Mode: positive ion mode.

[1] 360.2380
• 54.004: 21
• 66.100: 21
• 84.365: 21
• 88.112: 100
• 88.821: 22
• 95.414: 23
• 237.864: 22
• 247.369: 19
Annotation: Ion formula probably C18H34NO6+. Much of the strong signal is not assigned to this ion. Eluted at 18.3 min. CE 30.

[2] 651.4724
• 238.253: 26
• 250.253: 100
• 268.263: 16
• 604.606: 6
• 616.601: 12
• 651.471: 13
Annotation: Tentative formulas, best first: C40H63N2O5+ (60% of fragment height). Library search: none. Eluted at 18.3 min. CE 30.

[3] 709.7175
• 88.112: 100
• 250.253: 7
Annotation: Tentative formulas, best first: C45H93N2O3+ (70% of fragment height). If right, neutral C45H92N2O3, [M+H]+. Under C45H93N2O3+: peaks explained: 250.253 C17H32N+, 88.112 C5H14N+. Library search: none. Eluted at 18.3 min. CE 30.

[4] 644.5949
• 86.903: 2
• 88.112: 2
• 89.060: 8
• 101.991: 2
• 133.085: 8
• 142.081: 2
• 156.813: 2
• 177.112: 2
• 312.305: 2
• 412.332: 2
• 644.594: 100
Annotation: A weak lead: Cer 40:1;O2, C40H79NO3, [M+Na]+. Estimated probability 0.67. Eluted at 18.3 min. CE 30.

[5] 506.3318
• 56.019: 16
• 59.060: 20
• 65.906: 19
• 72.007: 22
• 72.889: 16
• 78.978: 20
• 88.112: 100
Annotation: Fragments with one fitting formula: 88.112 C5H14N+, 59.060 C2H7N2+. Formula: undetermined. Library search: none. Eluted at 18.3 min. CE 30.

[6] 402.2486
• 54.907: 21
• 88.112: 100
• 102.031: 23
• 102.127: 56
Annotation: Ion formula probably C20H36NO7+. Another ion of the same compound would help confirm this. Estimated probability 0.52. The spectrum may be mixed. Eluted at 18.3 min. CE 30.

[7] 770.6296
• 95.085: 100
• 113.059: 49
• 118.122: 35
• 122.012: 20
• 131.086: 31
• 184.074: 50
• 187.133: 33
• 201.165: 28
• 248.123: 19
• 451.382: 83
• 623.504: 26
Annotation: Fragments with one fitting formula: 118.122 C6H16NO+, 113.059 C6H9O2+, 95.085 C7H11+. Formula: undetermined. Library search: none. Eluted at 18.3 min. CE 30.

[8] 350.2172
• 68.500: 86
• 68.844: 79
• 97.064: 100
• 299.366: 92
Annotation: The ion is C16H32NO7+. This scan alone may not settle the call. Much of the strong signal is not assigned to this ion. Eluted at 18.3 min. CE 30.

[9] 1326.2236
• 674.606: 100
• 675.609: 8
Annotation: The ion is C82H162N2NaO8+. Another ion of the same compound would help confirm this. Much of the strong signal is not assigned to this ion. Eluted at 18.3 min. CE 30.

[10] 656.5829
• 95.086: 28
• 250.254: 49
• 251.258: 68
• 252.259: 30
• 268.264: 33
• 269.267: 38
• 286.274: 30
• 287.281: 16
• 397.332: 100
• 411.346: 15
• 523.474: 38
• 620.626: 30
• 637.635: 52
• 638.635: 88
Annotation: Peaks explained: 286.274 C17H36NO2+, 95.086 C7H11+. Ion formula probably C39H78NO6+. Eluted at 18.3 min. CE 30.

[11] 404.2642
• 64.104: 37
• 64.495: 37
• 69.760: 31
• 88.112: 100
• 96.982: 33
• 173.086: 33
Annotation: Ion formula probably C20H38NO7+. This scan alone may not settle the call. Much of the strong signal is not assigned to this ion. Eluted at 18.3 min. CE 30.

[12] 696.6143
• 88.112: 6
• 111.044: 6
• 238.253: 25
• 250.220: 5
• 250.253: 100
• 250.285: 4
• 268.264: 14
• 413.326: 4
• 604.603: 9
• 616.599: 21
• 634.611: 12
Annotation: Tentative formulas, best first: C42H82NO6+ (63% of fragment height). Under C42H82NO6+: fragment formulas: 250.253 C17H32N+, 238.253 C16H32N+. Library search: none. Eluted at 18.3 min. CE 30.

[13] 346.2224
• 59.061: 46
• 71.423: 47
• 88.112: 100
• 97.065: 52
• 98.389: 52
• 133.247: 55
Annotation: Ion formula probably C17H32NO6+. This scan alone may not settle the call. Much of the strong signal is not assigned to this ion. Eluted at 18.3 min. CE 30.

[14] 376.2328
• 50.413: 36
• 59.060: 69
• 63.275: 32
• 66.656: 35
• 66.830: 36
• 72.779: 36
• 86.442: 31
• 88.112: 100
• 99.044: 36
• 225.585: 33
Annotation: Ion formula probably C18H34NO7+. Another ion of the same compound would help confirm this. Much of the strong signal is not assigned to this ion. Eluted at 18.3 min. CE 30.

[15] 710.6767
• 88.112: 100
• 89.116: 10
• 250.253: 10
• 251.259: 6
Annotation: Fragments with one fitting formula: 88.112 C5H14N+. Tentative formulas, best first: C43H88N3O4+ (52% of fragment height). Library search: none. Eluted at 18.3 min. CE 30.

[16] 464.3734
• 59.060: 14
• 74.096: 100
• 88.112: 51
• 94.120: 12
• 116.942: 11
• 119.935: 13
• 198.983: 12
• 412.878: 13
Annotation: The ion is C28H50NO4+. This scan alone may not settle the call. Estimated probability 0.96. The spectrum may be mixed. Eluted at 18.3 min. CE 30.

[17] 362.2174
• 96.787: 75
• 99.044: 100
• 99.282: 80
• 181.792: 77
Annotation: The ion is C17H32NO7+. This scan alone may not settle the call. Much of the strong signal is not assigned to this ion. Eluted at 18.3 min. CE 30.

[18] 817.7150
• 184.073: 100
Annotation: C47H98N2O6P+; most likely C47H97N2O6P as [M+H]+. No structure assigned. Likely class: Sphingolipids. Estimated probability 0.89. Eluted at 18.3 min. CE 30.

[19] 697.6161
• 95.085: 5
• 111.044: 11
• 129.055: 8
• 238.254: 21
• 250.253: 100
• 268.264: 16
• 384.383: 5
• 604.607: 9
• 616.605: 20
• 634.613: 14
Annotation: Fragments with one fitting formula: 129.055 C6H9O3+, 111.044 C6H7O2+. Formula: undetermined. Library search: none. The spectrum may be mixed. Eluted at 18.3 min. CE 30.

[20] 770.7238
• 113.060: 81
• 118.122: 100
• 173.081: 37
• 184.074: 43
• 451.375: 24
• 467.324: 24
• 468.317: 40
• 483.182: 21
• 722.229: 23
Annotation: Fragments with one fitting formula: 173.081 C8H13O4+, 118.122 C6H16NO+, 113.060 C6H9O2+. Formula: undetermined. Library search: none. Eluted at 18.3 min. CE 30.

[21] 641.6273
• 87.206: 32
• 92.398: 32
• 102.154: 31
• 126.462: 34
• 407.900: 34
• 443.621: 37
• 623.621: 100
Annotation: Ion formula probably C40H82NO4+. The selected precursor is its M+1 isotope peak. Eluted at 18.3 min. CE 30.

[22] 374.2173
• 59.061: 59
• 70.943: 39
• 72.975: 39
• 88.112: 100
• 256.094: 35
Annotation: Ion formula probably C18H32NO7+. This scan alone may not settle the call. Much of the strong signal is not assigned to this ion. The spectrum may be mixed. Eluted at 18.3 min. CE 30.

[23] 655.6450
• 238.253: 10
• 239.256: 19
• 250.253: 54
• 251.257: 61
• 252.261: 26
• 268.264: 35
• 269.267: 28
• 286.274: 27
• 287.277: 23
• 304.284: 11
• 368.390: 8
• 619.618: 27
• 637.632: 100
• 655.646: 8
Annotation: Precursor loses H2O to 637.632. Formula: undetermined. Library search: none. Eluted at 18.3 min. CE 30.

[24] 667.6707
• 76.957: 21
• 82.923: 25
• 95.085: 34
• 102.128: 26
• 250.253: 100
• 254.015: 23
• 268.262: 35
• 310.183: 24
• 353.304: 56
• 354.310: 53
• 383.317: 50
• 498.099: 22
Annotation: Fragments with one fitting formula: 102.128 C6H16N+, 95.085 C7H11+. Formula: undetermined. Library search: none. Eluted at 18.3 min. CE 30.

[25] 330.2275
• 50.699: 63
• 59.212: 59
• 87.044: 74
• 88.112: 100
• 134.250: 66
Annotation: The ion is C17H32NO5+. This scan alone may not settle the call. Much of the strong signal is not assigned to this ion. Eluted at 18.3 min. CE 30.

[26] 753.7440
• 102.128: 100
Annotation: Fragments with one fitting formula: 102.128 C6H16N+. Tentative formulas, best first: C47H97N2O4+ (79% of fragment height). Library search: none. Eluted at 18.3 min. CE 30.

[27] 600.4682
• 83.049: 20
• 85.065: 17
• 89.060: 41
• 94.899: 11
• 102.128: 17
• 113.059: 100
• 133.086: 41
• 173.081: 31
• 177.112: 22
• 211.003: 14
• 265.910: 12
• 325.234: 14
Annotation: Peaks explained: 133.086 C6H13O3+, 113.059 C6H9O2+. Tentatively Polidocanol, CCCCCCCCCCCCOCCOCCOCCOCCOCCOCCOCCOCCOCCO or a related isomer (C30H62O10, [M+NH4]+). Estimated probability 0.70. The spectrum may be mixed. Eluted at 18.3 min. CE 30.
Candidates for C30H62O10 [M+NH4]+, with the chance of each: 0.70 Polidocanol, CCCCCCCCCCCCOCCOCCOCCOCCOCCOCCOCCOCCOCCO | 0.30 not listed

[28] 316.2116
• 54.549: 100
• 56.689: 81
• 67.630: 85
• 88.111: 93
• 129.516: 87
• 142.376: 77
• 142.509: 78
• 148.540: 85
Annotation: The ion is C16H30NO5+. This scan alone may not settle the call. Much of the strong signal is not assigned to this ion. Eluted at 18.3 min. CE 30.

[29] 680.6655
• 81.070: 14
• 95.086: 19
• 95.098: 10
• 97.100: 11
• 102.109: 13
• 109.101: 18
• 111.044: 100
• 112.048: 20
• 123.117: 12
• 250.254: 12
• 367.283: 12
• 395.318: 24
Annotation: Fragments with one fitting formula: 111.044 C6H7O2+, 109.101 C8H13+, 95.086 C7H11+, 81.070 C6H9+. Tentative formulas, best first: C42H86N3O3+ (49% of fragment height). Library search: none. Eluted at 18.3 min. CE 30.

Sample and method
Organism: Caenorhabditis elegans
Instrument: Thermo Orbitrap ID-X Tribrid
Time: day 1 adult
Genotype: wild type
Material: whole worms (day 1 adults)
Method: positive mode lipidomics, C18
Medium: NGM plates with OP50, 51 mM NaCl
Sample: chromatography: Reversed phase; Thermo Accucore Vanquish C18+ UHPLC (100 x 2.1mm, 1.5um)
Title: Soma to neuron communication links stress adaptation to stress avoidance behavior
